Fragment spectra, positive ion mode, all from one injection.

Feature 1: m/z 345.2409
high [> 30 %] at m/z 81.0306 [C3H6NaO+] / 125.0567 [C5H10NaO2+] / 243.1723 [C15H24NaO+] / 345.2440.
mid [5–30 %] at m/z 107.0827 / 121.1025 / 147.0847 / 149.0974 / 163.1127 / 163.1487 [C12H19+] / 167.0700 [C9H11O3+] / 167.1105 / 181.0498 / 261.1868.
Call: Best ion formula, uncertain: C20H34NaO3+. This scan alone may not settle the call. Observed at 1.7 min.

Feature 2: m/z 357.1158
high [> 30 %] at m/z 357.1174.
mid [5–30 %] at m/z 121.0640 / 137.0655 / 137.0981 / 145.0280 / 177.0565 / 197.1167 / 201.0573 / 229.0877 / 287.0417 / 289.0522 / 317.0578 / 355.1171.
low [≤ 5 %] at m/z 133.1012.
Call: Ion formula C14H22NaO9+; adduct and structure open. This scan alone may not settle the call. Observed at 1.7 min.

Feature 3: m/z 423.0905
high [> 30 %] at m/z 177.0555 [C10H9O3+] / 247.0418 [C7H12NaO8+] / 423.0908 [precursor].
mid [5–30 %] at m/z 145.0280 [C9H5O2+] / 147.0445 [C9H7O2+] / 178.0596 / 199.0371 [C10H8NaO3+] / 365.1708.
low [≤ 5 %] at m/z 124.0385 / 147.0915 / 163.0591 [C6H11O5+] / 229.0356 / 248.0503 / 363.1906.
Call: Ion formula C17H20NaO11+; adduct and structure open. This scan alone may not settle the call. Observed at 1.7 min.

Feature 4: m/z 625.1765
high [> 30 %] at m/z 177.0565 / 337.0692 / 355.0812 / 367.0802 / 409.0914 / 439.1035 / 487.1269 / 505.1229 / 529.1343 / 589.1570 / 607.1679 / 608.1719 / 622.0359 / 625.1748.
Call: Ion formula C28H33O16+; adduct and structure open. Observed at 1.6 min.

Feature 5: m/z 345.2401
high [> 30 %] at m/z 81.0315 [C3H6NaO+] / 121.1004 [C9H13+] / 125.0565 [C5H10NaO2+] / 167.1037 [C8H16NaO2+] / 181.0522 / 243.1688 / 345.2385 [precursor].
mid [5–30 %] at m/z 93.0682 / 105.0336 [C7H5O+] / 107.0827 / 109.0991 / 119.0837 / 137.0584 / 161.1306.
Call: Best ion formula, uncertain: C20H34NaO3+. Observed at 1.7 min.
Ranked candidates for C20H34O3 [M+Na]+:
- C=CC(C)(O)CCC=C(C)CC(C=C(C)C)OC(=O)C(C)CC (0.04)
- C=CC(C)(O)CC(C=C(C)CCC=C(C)C)OC(=O)CC(C)C (0.04)
- CC(C)CC(=O)OC1CC2(C)OC2CC2(C)CCC(C(C)C)C12 (in silico) (0.03)
- something else (0.89)

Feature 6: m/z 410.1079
high [> 30 %] at m/z 162.0544 [C9H8NO2+] / 177.0546 [C10H9O3+] / 233.0269.
mid [5–30 %] at m/z 145.0286 [C9H5O2+] / 163.0573 / 174.0541 [C10H8NO2+] / 199.0357 / 228.1022 [C14H14NO2+] / 246.1113 [C14H16NO3+] / 408.1656.
low [≤ 5 %] at m/z 144.0443 / 178.0565 / 200.0409 / 215.0167.
Call: C18H20NO10+; most likely C18H19NO10 as [M+H]+. No structure assigned. Observed at 1.6 min.

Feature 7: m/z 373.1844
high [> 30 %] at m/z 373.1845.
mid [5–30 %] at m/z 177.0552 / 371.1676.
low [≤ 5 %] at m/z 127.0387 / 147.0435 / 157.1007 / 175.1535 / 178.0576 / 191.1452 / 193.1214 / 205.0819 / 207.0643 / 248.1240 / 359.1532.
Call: Neutral losses: C6H12O6 to 193.1214. Fragments with one fitting formula: 157.1007 C12H13+, 127.0387 C6H7O3+. Observed at 1.7 min.

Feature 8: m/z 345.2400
high [> 30 %] at m/z 81.0310 [C3H6NaO+] / 125.0571 [C5H10NaO2+] / 149.0939 [C8H14NaO+] / 167.1049 [C8H16NaO2+] / 177.0530 [C8H10NaO3+] / 181.0856 [C10H13O3+] / 195.1022 [C11H15O3+] / 225.1132 / 243.1713 [C15H24NaO+] / 345.2421 [precursor].
mid [5–30 %] at m/z 89.0606 / 107.0849 [C8H11+] / 121.1013 [C9H13+] / 182.0816.
Call: Best ion formula, uncertain: C20H34NaO3+. Observed at 1.7 min.

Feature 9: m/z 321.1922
high [> 30 %] at m/z 145.0282 [C9H5O2+] / 177.0546 [C10H9O3+] / 321.1935 [precursor].
mid [5–30 %] at m/z 117.0326 [C8H5O+] / 128.1169 / 129.0998 / 178.0563 / 248.1311 / 281.0790 / 302.0646.
low [≤ 5 %] at m/z 171.0995 / 247.1424 / 299.0884 / 304.1726.
Call: Best ion formula, uncertain: C16H25N4O3+. This scan alone may not settle the call. Observed at 1.6 min.

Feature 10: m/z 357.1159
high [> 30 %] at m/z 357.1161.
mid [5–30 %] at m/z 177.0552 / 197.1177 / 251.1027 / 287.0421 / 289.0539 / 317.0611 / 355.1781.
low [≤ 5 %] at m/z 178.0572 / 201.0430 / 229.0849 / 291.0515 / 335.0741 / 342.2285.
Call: Ion formula C14H22NaO9+; adduct and structure open. This scan alone may not settle the call. Observed at 1.8 min.

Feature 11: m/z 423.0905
high [> 30 %] at m/z 247.0425 [C7H12NaO8+] / 423.0899 [precursor].
mid [5–30 %] at m/z 124.0394 / 145.0278 [C9H5O2+] / 147.0438 [C9H7O2+] / 177.0549 [C10H9O3+] / 178.0548 / 199.0357 [C10H8NaO3+] / 242.1157 / 260.1290 / 261.1289.
low [≤ 5 %] at m/z 210.0916 / 249.1138 / 421.1143.
Call: Best ion formula, uncertain: C17H20NaO11+. This scan alone may not settle the call. Observed at 1.7 min.

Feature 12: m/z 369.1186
high [> 30 %] at m/z 175.0406 / 207.0658 [C11H11O4+].
mid [5–30 %] at m/z 119.0488 [C8H7O+] / 123.1162 [C9H15+] / 127.0367 / 147.0398 / 169.1227 [C10H17O2+] / 177.0574 / 221.0842 / 263.1286 / 351.1047 / 352.1082 / 367.1476 / 367.2924.
Call: C17H21O9+; most likely C17H20O9 as [M+H]+. No structure assigned. Observed at 1.8 min.

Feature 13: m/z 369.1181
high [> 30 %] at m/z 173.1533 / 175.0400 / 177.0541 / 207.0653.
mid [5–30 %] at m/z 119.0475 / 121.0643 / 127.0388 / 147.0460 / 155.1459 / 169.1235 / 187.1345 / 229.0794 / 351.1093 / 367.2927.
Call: C17H21O9+; most likely C17H20O9 as [M+H]+. No structure assigned. Observed at 1.7 min.

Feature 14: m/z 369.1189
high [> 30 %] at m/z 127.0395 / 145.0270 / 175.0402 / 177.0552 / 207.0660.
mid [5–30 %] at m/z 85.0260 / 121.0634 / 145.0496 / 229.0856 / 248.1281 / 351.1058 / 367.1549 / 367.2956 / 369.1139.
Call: Ion formula C17H21O9+; adduct and structure open. This scan alone may not settle the call. Observed at 1.7 min.

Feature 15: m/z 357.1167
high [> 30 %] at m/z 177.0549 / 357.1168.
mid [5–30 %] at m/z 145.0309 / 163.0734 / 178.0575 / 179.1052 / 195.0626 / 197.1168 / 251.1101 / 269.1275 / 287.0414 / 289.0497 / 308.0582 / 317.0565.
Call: Neutral losses: C6H10O5 to 195.0626. Observed at 1.7 min.

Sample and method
Sample origin: Citrus sinensis
MS platform: maXis 4G
Study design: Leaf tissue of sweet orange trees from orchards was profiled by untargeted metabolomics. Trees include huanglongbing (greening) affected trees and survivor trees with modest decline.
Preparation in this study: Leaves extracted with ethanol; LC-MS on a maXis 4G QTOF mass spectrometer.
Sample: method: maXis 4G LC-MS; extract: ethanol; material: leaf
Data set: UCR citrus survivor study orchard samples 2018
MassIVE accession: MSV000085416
